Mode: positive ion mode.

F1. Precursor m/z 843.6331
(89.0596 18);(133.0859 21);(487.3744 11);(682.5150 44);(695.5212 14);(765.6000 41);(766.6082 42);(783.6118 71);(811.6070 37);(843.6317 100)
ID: Tentative composition C49H88NaO9+. A better scan would help confirm this. The spectrum may be mixed. It comes off at 522 s. CE 35.
Annotated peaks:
  m/z 487.3744 C29H52NaO4+
  m/z 682.5150 C41H71NaO6+•
  m/z 695.5212 C42H72NaO6+
  m/z 783.6118 C47H84NaO7+ (loss of C2H4O2)
  m/z 811.6070 C48H84NaO8+ (loss of CH4O)
  m/z 843.6317 C49H88NaO9+ (precursor)

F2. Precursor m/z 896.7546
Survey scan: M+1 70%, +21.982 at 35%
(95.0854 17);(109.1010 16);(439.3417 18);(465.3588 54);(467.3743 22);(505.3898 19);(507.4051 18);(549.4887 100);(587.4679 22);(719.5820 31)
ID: Low-mass fragments fit 109.1010 C8H13+, 95.0854 C7H11+. It comes off at 522 s. CE 35.

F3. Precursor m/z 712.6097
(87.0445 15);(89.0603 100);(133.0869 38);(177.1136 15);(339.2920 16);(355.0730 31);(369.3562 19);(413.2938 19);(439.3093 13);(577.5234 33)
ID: Tentative composition C42H82NO7+. A better scan would help confirm this. It comes off at 522 s. CE 35.
Annotated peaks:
  m/z 87.0445 C4H7O2+
  m/z 339.2920 C24H37N+•
  m/z 577.5234 C40H67NO+•

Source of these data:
Species: Homo sapiens
Mass spectrometer: Obitrap ID-X Tribrid
Time: 2-10 days (fresh, pre-placement)
Decomposition stage: Fresh
Method: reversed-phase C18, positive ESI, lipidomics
Material: tibial bone
Clinical group: deceased body donor
Study: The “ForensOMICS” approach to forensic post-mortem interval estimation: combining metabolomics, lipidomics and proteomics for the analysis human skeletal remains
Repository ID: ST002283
